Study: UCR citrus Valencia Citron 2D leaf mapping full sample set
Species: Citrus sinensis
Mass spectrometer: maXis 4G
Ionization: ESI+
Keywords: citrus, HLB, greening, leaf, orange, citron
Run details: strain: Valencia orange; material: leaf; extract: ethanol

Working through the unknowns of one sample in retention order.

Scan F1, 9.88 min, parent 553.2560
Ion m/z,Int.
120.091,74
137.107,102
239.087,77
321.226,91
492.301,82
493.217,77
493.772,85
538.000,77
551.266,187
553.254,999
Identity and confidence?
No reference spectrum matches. Formula: undetermined. Small ions: 137.107 C8H13N2+.

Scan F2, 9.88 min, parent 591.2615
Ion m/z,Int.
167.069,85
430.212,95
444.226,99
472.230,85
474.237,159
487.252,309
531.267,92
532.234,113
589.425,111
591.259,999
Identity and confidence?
Tentative composition C32H40NaO9+. This scan alone may not settle the call.

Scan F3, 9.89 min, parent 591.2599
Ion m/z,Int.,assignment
399.146,43,C22H23O7+
444.231,51,
445.233,45,
473.229,49,
487.243,158,
489.227,50,
531.237,51,
532.247,77,
575.262,78,
591.259,999,C32H40NaO9+ precursor
Best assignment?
Tentative composition C32H40NaO9+. This scan alone may not settle the call. (p = 0.75)

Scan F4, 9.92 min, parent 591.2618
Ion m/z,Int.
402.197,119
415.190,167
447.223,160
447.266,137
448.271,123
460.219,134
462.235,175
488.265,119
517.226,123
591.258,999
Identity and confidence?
Tentative composition C32H40NaO9+. This scan alone may not settle the call.

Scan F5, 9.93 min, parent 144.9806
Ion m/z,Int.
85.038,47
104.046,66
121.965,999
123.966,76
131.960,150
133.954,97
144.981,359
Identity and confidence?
Tentative composition C2H7ClO3P+. This scan alone may not settle the call. Some main peaks are unassigned, so the spectrum may be mixed.

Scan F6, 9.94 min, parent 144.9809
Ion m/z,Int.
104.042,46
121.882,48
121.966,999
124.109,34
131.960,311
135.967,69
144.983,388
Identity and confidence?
Tentative composition C2H7ClO3P+. This scan alone may not settle the call. Some main peaks are unassigned, so the spectrum may be mixed.

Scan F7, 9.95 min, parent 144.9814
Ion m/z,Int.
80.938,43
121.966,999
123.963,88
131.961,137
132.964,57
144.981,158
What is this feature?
Likely inorganic or metal-containing ion. (p = 0.80)

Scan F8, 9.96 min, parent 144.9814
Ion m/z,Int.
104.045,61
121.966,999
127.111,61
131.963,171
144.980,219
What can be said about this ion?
Tentative composition C2H7ClO3P+. This scan alone may not settle the call. Some main peaks are unassigned, so the spectrum may be mixed.

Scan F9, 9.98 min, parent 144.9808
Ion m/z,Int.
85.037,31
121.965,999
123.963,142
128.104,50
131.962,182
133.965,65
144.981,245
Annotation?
Likely inorganic or metal-containing ion. (p = 0.80)

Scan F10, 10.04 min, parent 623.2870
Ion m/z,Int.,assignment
406.218,55,
421.250,78,
462.199,68,C26H28N3O5+
477.230,107,
531.238,132,C33H31N4O3+
549.257,63,
559.239,88,
560.243,79,
605.275,147,C36H37N4O5+
623.286,999,C36H39N4O6+ precursor
What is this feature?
Tentative composition C36H39N4O6+. This scan alone may not settle the call. (p = 0.78).
Structure candidates for C36H38N4O6 [M+H]+, most likely first: COC(=O)CCC1=C(C)c2cc3[nH]c(cc4[nH]c(cc5nc(cc1n2)C(CCC(=O)OC)=C5C)c(C1CO1)c4C)c(C1CO1)c3C 0.09; COC(=O)CCc1c(C)c2cc3nc(cc4nc(cc5[nH]c(cc1[nH]2)c(CCC(=O)OC)c5C)C(CC=O)=C4C)C(CC=O)=C3C 0.08; not listed 0.83

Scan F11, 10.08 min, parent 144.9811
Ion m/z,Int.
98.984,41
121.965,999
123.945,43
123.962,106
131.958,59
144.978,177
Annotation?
Tentative composition C2H7ClO3P+. This scan alone may not settle the call. Some main peaks are unassigned, so the spectrum may be mixed.

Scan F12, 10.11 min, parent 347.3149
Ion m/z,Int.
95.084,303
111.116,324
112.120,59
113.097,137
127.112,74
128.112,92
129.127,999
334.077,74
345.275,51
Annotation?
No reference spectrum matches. Formula: undetermined. Small ions: 127.112 C8H15O+, 113.097 C7H13O+, 111.116 C8H15+.

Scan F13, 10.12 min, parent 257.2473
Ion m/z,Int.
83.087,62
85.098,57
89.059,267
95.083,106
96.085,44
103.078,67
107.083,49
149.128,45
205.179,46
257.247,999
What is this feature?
Composition C16H33O2+; not identified further.

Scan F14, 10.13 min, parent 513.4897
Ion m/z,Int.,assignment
97.100,143,C7H13+
109.096,225,
113.131,94,C8H17+
189.015,113,
239.236,999,C16H31O+
240.232,237,
257.249,687,C16H33O2+
258.249,128,
275.268,180,
474.980,128,
What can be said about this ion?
Tentative composition C32H65O4+. (p = 0.61)

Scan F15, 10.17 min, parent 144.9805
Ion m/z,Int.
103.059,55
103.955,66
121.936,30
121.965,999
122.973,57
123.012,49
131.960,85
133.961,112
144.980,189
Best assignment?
Likely inorganic or metal-containing ion. (p = 0.80)

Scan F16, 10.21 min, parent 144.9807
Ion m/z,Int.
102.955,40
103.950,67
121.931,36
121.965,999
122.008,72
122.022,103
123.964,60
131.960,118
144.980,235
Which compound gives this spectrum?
Likely inorganic or metal-containing ion. (p = 0.80)

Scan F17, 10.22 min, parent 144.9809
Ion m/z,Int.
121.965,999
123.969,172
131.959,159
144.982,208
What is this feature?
Tentative composition C2H7ClO3P+. This scan alone may not settle the call. Some main peaks are unassigned, so the spectrum may be mixed.

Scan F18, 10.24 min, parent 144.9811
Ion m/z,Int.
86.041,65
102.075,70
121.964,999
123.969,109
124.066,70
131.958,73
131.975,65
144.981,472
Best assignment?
Tentative composition C2H7ClO3P+. This scan alone may not settle the call. Some main peaks are unassigned, so the spectrum may be mixed.

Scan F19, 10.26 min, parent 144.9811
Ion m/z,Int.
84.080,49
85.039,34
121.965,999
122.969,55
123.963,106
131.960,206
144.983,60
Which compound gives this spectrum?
Likely inorganic or metal-containing ion. (p = 0.80)

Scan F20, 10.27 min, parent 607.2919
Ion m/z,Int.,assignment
431.190,34,
433.194,30,C34H25+
447.218,89,
448.222,33,
460.224,47,
461.229,51,
533.258,103,
535.271,78,C33H35N4O3+
536.269,47,
607.291,999,C36H39N4O5+ precursor
What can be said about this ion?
C36H39N4O5+; most likely C36H38N4O5 as [M+H]+. No structure assigned. Class: Tetrapyrroles and derivatives. (p = 0.79)

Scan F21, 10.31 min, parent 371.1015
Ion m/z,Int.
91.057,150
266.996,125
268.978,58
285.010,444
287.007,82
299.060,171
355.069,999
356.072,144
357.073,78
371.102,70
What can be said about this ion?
Likely siloxane background ion. (p = 0.95)

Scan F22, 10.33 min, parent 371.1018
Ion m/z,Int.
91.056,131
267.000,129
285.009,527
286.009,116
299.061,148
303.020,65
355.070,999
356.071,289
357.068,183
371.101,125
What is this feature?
Likely siloxane background ion. (p = 0.95)

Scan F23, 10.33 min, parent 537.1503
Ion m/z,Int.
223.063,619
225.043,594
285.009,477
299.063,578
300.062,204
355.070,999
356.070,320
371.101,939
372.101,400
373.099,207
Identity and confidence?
Likely siloxane background ion. (p = 0.95)

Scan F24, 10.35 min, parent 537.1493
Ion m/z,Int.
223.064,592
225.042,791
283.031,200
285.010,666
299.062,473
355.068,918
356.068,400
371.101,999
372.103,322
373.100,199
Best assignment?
Likely siloxane background ion. (p = 0.95)

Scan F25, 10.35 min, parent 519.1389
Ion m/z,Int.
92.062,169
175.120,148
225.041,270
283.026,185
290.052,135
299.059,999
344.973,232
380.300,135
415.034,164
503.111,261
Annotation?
Likely siloxane background ion. This scan alone may not settle the call. (p = 0.93)

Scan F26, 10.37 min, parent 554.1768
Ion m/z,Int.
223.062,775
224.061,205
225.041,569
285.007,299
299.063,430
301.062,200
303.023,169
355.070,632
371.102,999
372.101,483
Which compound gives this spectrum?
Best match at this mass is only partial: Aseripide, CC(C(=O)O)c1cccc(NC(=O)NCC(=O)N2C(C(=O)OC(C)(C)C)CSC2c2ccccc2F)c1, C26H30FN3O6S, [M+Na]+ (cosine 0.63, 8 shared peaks). Formula: undetermined.

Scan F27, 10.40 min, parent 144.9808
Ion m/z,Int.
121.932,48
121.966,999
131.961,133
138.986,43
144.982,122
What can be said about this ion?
Tentative composition C2H7ClO3P+. Some main peaks are unassigned, so the spectrum may be mixed.

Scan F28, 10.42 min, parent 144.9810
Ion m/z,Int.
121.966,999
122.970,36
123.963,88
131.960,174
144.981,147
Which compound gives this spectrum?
Likely inorganic or metal-containing ion. (p = 0.80)

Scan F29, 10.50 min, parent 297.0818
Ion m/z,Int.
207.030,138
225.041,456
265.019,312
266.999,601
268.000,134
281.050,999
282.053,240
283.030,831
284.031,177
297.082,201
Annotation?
Likely siloxane background ion. This scan alone may not settle the call. (p = 0.93)

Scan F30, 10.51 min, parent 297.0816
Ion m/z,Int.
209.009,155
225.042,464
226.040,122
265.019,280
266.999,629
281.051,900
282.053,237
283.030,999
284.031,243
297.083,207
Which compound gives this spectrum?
Likely siloxane background ion. This scan alone may not settle the call. (p = 0.93)

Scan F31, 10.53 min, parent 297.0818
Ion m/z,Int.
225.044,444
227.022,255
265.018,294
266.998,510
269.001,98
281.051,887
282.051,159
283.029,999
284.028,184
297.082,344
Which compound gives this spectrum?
Likely siloxane background ion. This scan alone may not settle the call. (p = 0.93)

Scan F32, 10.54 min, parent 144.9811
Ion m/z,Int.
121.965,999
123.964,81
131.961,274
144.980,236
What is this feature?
Likely inorganic or metal-containing ion. (p = 0.80)

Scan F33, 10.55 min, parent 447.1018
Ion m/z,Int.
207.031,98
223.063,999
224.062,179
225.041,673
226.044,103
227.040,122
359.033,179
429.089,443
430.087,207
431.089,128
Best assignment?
Likely siloxane background ion. (p = 0.95)

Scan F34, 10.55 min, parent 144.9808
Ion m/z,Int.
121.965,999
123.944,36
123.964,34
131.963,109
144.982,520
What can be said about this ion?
Tentative composition C2H7ClO3P+. This scan alone may not settle the call. Some main peaks are unassigned, so the spectrum may be mixed.
